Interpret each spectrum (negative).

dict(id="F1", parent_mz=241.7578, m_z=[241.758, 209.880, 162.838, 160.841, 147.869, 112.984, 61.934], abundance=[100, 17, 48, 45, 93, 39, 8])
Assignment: Likely inorganic or metal-containing ion. (p = 0.80) The spectrum may be mixed. Observed at 1840 s. CE 21.5.

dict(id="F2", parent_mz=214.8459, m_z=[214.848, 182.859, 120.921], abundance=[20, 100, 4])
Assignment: Likely inorganic or metal-containing ion. A better scan would help confirm this. (p = 0.78) The spectrum may be mixed. Observed at 1840 s. CE 21.5.

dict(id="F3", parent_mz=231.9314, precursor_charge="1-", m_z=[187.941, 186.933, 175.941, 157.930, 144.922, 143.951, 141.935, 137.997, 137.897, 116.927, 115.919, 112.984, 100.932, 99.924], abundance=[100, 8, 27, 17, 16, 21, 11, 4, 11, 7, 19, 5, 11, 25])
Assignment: Likely inorganic or metal-containing ion. (p = 0.80). Observed at 1840 s. CE 21.5.

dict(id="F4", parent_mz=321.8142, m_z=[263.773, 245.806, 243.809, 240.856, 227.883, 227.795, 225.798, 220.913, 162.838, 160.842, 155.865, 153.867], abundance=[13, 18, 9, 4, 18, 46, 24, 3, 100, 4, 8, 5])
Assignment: Likely inorganic or metal-containing ion. (p = 0.80). Observed at 1840 s. CE 21.5.

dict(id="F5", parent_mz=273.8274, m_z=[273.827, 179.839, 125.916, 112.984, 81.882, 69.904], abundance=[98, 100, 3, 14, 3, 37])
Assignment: Likely inorganic or metal-containing ion. A better scan would help confirm this. (p = 0.78). Observed at 1840 s. CE 21.5.

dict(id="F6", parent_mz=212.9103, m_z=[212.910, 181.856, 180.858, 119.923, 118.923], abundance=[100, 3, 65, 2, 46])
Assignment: Likely inorganic or metal-containing ion. (p = 0.80). Observed at 1839 s. CE 21.5.

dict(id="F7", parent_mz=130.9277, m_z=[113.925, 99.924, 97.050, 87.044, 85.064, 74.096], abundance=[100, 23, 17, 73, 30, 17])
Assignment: Likely inorganic or metal-containing ion. (p = 0.80) The spectrum may be mixed. Observed at 1840 s. CE 21.5.

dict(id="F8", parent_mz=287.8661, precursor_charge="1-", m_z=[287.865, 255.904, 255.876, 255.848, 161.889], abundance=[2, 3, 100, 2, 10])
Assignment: Likely inorganic or metal-containing ion. A better scan would help confirm this. (p = 0.78). Observed at 1839 s. CE 21.5.

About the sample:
Species: Solanum lycopersicum
Acquired on: Thermo Q Exactive Plus Orbitrap
Study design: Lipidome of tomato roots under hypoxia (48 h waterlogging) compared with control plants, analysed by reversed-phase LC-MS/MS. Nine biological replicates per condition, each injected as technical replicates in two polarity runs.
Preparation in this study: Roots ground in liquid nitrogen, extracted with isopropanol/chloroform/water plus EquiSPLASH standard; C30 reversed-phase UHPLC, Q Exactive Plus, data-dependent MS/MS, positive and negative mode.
Treatment: hypoxia (48 h waterlogging)
Material: roots
Extract: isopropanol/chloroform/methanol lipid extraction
Strain: Moneymaker
Method: C30 reversed phase, negative mode
Title: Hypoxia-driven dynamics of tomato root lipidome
